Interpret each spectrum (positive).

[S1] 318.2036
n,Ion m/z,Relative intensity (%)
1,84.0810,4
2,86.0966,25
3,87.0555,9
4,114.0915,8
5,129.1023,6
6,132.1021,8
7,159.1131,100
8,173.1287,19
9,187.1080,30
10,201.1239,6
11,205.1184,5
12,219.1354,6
Ion C14H28N3O5+, likely [M+H]+ of C14H27N3O5; structure open. Class: Carboxylic acids and derivatives. (p = 0.96). It comes off at 2.0 min.
Chance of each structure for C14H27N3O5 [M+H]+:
0.25 Ser-Val-Leu, CC(C)CC(NC(=O)C(NC(=O)C(N)CO)C(C)C)C(=O)O
0.12 Ser-Val-Ile, CCC(C)C(NC(=O)C(NC(=O)C(N)CO)C(C)C)C(=O)O
0.63 other
Peak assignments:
84.0810 = C5H10N+
86.0966 = C5H12N+
87.0555 = C3H7N2O+
114.0915 = C6H12NO+
129.1023 = C6H13N2O+
132.1021 = C6H14NO2+
159.1131 = C7H15N2O2+
173.1287 = C8H17N2O2+
187.1080 = C8H15N2O3+
201.1239 = C9H17N2O3+
205.1184 = C8H17N2O4+
219.1354 = C9H19N2O4+

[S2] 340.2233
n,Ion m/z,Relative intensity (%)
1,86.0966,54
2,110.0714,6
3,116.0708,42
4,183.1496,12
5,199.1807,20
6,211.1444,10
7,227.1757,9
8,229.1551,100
Ion C17H30N3O4+, likely [M+H]+ of C17H29N3O4; structure open. Class: Carboxylic acids and derivatives. (p = 0.73). It comes off at 2.3 min.
Peak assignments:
86.0966 = C5H12N+
110.0714 = C5H8N3+
116.0708 = C5H10NO2+
183.1496 = C10H19N2O+
199.1807 = C11H23N2O+
211.1444 = C11H19N2O2+
227.1757 = C12H23N2O2+
229.1551 = C11H21N2O3+

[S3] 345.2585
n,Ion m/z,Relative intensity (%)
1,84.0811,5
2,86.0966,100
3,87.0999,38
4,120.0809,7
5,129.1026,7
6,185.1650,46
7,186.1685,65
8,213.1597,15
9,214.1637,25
Ion C17H34N3O4+, likely [M+H]+ of C17H33N3O4; structure open. The selected precursor is its M+1 isotope peak. (p = 0.73). It comes off at 2.4 min.

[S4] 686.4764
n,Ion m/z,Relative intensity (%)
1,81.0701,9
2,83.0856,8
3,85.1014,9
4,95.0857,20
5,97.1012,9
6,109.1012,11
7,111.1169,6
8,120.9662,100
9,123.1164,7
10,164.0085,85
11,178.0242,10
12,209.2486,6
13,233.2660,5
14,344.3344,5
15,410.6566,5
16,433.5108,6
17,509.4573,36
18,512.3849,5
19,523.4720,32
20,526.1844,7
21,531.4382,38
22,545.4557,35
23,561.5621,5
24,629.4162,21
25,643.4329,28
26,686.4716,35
Composition C35H70NNaO8P+; not identified further. Class: Glycerophospholipids. (p = 0.99). It comes off at 5.5 min.
Peak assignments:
81.0701 = C6H9+
83.0856 = C6H11+
85.1014 = C6H13+
95.0857 = C7H11+
97.1012 = C7H13+
109.1012 = C8H13+
111.1169 = C8H15+
123.1164 = C9H15+
164.0085 = C2H8NNaO4P+
178.0242 = C3H10NNaO4P+
545.4557 = C33H62NaO4+
629.4162 = C32H63NaO8P+
643.4329 = C33H65NaO8P+
686.4716 = C35H70NNaO8P+ (precursor)

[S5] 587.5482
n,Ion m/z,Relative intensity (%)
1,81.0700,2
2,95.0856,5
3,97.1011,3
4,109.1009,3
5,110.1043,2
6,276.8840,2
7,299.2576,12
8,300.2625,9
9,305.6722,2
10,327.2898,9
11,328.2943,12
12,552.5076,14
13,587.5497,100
Ion formula probably C35H72NO5+. The selected precursor is its M+1 isotope peak. It comes off at 7.3 min.

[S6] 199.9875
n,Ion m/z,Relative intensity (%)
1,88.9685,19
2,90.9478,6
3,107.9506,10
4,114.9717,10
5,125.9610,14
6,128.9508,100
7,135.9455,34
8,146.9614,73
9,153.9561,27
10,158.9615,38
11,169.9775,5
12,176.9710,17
Likely inorganic or metal-containing ion. (p = 0.80). It comes off at 0.7 min.

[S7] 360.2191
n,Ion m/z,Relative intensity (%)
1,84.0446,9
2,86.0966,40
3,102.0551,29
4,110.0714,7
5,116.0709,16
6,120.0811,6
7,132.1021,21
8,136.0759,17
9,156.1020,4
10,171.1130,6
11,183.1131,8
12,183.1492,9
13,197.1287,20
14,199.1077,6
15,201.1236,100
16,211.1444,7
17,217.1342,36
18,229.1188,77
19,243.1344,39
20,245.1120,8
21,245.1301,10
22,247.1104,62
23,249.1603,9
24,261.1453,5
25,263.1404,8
Ion formula probably C21H30NO4+. The call may need more than this one scan. Much of the strong signal is not assigned to this ion. It comes off at 2.1 min.

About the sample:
Organism or sample type: Bacillus subtilis
MS platform: Q Exactive
Dataset: Bacillus-Fungus interaction IV
Repository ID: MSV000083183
